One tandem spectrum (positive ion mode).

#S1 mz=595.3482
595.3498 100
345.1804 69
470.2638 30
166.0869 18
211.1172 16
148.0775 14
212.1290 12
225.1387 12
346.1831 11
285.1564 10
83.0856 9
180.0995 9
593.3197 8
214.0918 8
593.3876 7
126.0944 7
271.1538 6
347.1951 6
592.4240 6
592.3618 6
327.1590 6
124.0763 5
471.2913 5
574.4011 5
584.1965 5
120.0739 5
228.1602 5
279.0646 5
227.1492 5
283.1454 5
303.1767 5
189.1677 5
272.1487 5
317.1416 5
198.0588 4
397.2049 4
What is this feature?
Tentative composition C33H47N4O6+. Estimated probability 0.57. Elutes at 3.3 min.
Peaks:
  83.0856: C6H11+
  212.1290: C14H16N2+•
  225.1387: C15H17N2+
  227.1492: C10H19N4O2+
  272.1487: C13H22NO5+
  345.1804: C19H25N2O4+
  347.1951: C19H27N2O4+
  397.2049: C18H29N4O6+
  470.2638: C26H36N3O5+
  595.3498: C33H47N4O6+ (precursor)
